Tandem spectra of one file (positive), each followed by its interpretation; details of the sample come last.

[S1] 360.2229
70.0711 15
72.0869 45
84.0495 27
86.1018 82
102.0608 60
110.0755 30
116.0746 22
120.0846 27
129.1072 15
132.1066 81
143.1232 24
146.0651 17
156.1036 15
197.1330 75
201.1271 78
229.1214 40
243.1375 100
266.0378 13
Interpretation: No confident match or formula. RT = 3.1 min

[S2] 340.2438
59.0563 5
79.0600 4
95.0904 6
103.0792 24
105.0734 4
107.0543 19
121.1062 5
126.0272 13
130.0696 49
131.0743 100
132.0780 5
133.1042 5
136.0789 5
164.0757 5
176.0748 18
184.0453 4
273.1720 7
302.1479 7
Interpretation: Ranked ion formulas (unconfirmed): C18H34N3OS+, score 0.09. RT = 4.1 min

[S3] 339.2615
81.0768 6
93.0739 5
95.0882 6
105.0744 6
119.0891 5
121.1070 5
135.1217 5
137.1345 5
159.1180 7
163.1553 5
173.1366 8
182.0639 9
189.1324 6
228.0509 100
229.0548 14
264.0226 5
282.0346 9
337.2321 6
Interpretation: Low-mass fragments fit 163.1553 C6H19N4O+. RT = 5.7 min

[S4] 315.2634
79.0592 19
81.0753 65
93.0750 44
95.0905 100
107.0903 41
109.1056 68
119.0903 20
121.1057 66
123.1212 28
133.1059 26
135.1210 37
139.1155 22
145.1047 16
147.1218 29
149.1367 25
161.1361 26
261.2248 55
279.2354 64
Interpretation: Best ion formula, uncertain: C17H35N2O3+. The call may need more than this one scan. Much of the strong signal is not assigned to this ion. RT = 5.8 min

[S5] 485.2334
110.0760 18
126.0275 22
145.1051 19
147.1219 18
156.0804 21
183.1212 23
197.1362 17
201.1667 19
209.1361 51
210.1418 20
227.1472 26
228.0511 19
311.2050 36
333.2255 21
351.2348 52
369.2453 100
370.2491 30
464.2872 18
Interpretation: Best ion formula, uncertain: C24H38O8P+. This scan alone may not settle the call. Much of the strong signal is not assigned to this ion. RT = 4.6 min

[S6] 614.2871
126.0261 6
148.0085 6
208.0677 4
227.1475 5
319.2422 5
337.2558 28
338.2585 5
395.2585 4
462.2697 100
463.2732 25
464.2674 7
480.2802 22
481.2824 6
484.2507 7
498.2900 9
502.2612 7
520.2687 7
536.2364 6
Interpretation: Tentatively 3-Sulfocholyltaurine, CC(CCC(=O)NCCS(=O)(=O)O)C1CCC2C3C(O)CC4CC(OS(=O)(=O)O)CCC4(C)C3CC(O)C12C or a related isomer (C26H45NO10S2, [M+NH4]+). Likely class: Steroids and steroid derivatives. The selected precursor is its M+1 isotope peak. Confidence 0.51. RT = 4.2 min

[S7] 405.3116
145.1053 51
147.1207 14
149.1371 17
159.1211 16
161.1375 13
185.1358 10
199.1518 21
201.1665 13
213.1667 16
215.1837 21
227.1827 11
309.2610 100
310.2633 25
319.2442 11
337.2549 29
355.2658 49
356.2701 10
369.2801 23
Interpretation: Best ion formula, uncertain: C27H42NaO+. Another ion of the same compound would help confirm this. Much of the strong signal is not assigned to this ion. RT = 6.8 min

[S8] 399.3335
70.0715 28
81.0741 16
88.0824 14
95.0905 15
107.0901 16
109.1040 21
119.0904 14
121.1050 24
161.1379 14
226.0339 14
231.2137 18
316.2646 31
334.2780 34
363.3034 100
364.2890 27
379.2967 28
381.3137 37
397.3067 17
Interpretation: No annotation. RT = 5.0 min

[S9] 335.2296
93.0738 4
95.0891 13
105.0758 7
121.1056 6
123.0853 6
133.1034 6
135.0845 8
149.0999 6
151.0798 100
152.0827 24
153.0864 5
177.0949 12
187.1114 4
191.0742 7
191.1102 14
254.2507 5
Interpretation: Ranked ion formulas (unconfirmed): C17H35O4S+, score 0.21. RT = 6.1 min

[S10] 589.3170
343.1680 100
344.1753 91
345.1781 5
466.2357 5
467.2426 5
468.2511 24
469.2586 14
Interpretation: Ranked ion formulas (unconfirmed): C29H50O10P+, score 0.19. RT = 4.4 min

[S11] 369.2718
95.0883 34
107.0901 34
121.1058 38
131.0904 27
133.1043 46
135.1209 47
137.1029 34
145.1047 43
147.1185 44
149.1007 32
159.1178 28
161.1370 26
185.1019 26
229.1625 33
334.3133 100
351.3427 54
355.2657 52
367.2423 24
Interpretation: Low-mass fragments fit 159.1178 C12H15+, 147.1185 C11H15+. RT = 5.6 min

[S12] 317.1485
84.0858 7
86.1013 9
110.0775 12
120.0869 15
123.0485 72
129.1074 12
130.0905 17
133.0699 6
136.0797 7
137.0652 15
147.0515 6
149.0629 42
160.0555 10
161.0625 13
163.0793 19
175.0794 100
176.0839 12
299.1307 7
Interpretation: Best ion formula, uncertain: C15H22N2NaO4+. Another ion of the same compound would help confirm this. Much of the strong signal is not assigned to this ion. RT = 3.2 min

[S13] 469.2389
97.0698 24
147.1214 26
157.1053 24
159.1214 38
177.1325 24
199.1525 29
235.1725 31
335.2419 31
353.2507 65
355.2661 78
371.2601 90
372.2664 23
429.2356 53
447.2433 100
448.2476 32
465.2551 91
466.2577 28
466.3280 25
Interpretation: Losses from the precursor: H3PO4 to 371.2601. RT = 5.1 min

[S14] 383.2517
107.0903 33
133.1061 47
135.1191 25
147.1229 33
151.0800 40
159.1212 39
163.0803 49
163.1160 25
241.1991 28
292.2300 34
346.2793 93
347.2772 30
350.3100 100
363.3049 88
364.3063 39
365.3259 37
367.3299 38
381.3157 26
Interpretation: Losses from the precursor: HCl to 347.2772. Low-mass fragments fit 135.1191 C10H15+. RT = 5.4 min

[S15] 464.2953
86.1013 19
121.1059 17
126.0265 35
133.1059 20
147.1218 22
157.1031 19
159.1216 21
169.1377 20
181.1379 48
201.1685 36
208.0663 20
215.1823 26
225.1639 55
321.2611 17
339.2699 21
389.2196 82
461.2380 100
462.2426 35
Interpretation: Low-mass fragments fit 157.1031 C12H13+. RT = 4.6 min

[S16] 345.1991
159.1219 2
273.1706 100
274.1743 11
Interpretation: Ranked ion formulas (unconfirmed): C20H29N2OS+, score 0.20. RT = 4.1 min

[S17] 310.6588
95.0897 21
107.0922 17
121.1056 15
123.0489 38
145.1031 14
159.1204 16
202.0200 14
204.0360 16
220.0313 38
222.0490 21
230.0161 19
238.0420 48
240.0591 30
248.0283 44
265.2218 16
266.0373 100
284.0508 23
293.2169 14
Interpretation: Not annotated. RT = 6.3 min

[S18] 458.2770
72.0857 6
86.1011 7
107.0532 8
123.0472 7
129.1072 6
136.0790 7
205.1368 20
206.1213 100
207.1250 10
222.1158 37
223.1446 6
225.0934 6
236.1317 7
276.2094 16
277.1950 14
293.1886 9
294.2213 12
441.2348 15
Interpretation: Best ion formula, uncertain: C23H40NO8+. The call may need more than this one scan. RT = 3.3 min

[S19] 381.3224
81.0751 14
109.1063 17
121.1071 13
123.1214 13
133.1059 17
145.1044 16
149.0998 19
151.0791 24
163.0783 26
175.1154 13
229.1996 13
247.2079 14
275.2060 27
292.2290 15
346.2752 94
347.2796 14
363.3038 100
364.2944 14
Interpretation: Losses from the precursor: NH3 to 364.2944. RT = 5.3 min

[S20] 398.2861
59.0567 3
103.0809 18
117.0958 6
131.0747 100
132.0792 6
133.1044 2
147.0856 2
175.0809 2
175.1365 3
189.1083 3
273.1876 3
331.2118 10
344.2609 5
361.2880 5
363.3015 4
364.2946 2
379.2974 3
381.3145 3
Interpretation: Ranked ion formulas (unconfirmed): C21H40N3O2S+, score 0.08. RT = 4.5 min

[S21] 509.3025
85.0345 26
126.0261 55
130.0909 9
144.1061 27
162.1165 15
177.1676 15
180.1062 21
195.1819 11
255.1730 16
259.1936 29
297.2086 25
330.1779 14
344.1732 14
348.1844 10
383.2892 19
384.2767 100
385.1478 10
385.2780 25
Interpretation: Not annotated. RT = 4.4 min

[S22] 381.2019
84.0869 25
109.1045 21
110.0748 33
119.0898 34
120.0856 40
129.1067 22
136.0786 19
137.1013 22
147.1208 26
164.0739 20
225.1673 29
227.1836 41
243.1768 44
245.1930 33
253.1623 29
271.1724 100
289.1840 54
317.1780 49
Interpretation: No annotation. RT = 3.3 min

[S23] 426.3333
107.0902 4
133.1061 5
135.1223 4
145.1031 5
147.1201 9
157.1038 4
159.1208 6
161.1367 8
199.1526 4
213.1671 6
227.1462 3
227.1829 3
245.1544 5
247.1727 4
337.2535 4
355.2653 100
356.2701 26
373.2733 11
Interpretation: Low-mass fragments fit 145.1031 C11H13+. Ranked ion formulas (unconfirmed): C23H44N3O4+, score 0.12. RT = 5.5 min

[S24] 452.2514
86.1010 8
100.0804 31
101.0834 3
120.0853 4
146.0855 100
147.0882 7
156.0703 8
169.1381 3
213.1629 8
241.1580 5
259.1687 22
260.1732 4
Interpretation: Best ion formula, uncertain: C20H38NO10+. The call may need more than this one scan. Much of the strong signal is not assigned to this ion. RT = 3.6 min

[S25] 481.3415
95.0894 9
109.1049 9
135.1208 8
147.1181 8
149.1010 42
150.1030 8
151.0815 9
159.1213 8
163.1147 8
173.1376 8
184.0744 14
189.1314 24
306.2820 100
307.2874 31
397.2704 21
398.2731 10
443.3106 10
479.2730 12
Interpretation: Low-mass fragments fit 147.1181 C11H15+. RT = 6.3 min

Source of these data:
Sample origin: Mus musculus
Acquired on: impact
Material: feces
Latitude and longitude as deposited: 32.84 N, 117.26 W
Health: Chagas disease (infected)
Time: day 17 post-infection
Method: LC-MS C18 positive ESI, maXis Impact
Infection phase: post
Treatment: Trypanosoma cruzi infection (CL+Luc)
Extract: 50% methanol
Keywords: Chagas, fecal, Trypanosoma cruzi
